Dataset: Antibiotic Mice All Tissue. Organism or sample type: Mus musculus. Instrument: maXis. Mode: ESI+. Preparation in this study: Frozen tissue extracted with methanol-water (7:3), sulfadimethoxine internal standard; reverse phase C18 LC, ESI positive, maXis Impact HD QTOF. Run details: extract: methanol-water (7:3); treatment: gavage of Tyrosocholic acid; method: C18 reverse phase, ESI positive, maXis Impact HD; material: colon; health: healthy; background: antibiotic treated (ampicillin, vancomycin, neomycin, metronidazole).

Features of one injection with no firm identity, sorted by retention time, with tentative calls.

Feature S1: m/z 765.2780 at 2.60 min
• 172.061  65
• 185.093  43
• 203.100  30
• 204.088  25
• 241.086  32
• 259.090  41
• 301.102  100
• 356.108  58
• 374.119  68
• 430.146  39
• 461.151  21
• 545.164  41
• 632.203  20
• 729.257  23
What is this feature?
Neutral losses: 2 H2O to 729.257. No confident formula. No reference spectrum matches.

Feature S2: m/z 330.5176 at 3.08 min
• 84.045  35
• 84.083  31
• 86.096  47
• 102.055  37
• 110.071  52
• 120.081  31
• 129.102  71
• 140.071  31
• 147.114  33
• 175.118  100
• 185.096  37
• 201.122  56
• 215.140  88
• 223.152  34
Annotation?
Low-mass fragments fit 120.081 C8H10N+, 102.055 C4H8NO2+, 86.096 C5H12N+, 84.045 C4H6NO+. Commonly read as 120.081 (phenylalanine immonium), 86.096 (leucine or isoleucine immonium), 84.045 (glutamate or glutamine fragment), though other structures fit. No confident formula. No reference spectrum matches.

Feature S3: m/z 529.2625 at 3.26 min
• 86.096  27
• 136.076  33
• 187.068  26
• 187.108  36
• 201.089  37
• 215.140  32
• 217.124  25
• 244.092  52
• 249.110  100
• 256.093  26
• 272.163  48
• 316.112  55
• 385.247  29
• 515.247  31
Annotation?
Low-mass fragments fit 86.096 C5H12N+. Commonly read as 86.096 (leucine or isoleucine immonium), though other structures fit. No confident formula. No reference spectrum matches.

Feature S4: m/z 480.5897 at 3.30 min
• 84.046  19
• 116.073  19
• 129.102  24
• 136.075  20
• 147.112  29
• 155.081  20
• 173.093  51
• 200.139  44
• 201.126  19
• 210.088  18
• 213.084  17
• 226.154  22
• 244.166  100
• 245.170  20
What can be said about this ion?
Low-mass fragments fit 147.112 C6H15N2O2+. No confident formula. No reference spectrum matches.

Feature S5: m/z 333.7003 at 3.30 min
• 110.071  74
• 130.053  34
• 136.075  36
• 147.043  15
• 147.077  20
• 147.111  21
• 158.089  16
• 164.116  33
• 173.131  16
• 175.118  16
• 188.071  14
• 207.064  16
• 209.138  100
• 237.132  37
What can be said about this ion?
No confident formula. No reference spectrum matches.

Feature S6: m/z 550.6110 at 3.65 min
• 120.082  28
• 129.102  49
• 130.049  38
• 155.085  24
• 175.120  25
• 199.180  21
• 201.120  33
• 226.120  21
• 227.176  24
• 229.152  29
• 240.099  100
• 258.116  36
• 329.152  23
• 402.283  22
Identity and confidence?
No confident formula. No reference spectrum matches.

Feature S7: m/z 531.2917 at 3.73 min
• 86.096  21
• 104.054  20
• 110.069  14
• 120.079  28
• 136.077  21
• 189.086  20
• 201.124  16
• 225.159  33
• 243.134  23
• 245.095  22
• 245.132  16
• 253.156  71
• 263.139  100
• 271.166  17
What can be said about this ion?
Low-mass fragments fit 86.096 C5H12N+. Commonly read as 86.096 (leucine or isoleucine immonium), though other structures fit. No confident formula. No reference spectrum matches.

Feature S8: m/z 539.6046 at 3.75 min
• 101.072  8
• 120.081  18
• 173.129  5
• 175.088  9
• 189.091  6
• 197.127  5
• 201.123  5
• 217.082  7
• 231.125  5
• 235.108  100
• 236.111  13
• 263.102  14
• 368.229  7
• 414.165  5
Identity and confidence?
Low-mass fragments fit 120.081 C8H10N+, 101.072 C4H9N2O+. Commonly read as 120.081 (phenylalanine immonium), though other structures fit. No confident formula. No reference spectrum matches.

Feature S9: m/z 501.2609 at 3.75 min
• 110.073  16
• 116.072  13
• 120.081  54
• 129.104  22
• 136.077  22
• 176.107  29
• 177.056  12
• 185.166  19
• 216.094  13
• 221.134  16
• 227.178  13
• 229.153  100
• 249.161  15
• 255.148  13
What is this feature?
Low-mass fragments fit 120.081 C8H10N+. Commonly read as 120.081 (phenylalanine immonium), though other structures fit. No confident formula. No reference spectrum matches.

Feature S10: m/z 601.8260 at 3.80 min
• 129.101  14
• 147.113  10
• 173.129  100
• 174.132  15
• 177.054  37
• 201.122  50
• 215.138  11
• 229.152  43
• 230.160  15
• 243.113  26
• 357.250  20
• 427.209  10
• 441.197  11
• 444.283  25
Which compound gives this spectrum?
No confident formula. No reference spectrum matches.

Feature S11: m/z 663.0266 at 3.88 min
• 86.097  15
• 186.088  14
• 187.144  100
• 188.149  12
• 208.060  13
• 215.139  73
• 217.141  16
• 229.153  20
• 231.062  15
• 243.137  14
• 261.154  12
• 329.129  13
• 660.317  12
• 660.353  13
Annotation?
Low-mass fragments fit 86.097 C5H12N+. No confident formula. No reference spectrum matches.

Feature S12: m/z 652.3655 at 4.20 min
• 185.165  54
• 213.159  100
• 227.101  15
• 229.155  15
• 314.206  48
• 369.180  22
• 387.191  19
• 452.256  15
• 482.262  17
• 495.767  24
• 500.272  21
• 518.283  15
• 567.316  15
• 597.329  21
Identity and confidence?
Best ion formula, uncertain: C32H51N4O10+. The selected precursor is its M+1 isotope peak.

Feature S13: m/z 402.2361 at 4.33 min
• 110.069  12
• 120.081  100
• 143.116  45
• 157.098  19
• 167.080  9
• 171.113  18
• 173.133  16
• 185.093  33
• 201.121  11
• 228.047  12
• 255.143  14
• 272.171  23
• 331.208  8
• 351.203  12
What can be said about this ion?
Low-mass fragments fit 120.081 C8H10N+. Commonly read as 120.081 (phenylalanine immonium), though other structures fit. No confident formula. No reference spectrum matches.

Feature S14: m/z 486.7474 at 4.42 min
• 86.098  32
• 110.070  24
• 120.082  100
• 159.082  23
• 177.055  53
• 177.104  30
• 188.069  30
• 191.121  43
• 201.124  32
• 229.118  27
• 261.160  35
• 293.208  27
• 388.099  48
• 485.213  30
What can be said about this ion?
No confident formula. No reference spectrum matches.

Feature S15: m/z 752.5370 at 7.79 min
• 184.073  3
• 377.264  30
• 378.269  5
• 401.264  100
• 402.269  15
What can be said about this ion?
Tentative formulas, best first: C39H79NO10P+ 0.08. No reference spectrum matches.

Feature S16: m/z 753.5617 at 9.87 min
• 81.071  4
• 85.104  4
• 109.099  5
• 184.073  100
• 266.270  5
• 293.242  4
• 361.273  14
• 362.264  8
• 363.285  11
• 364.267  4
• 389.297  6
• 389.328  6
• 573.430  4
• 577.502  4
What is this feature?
Best ion formula, uncertain: C43H79NO7P+.
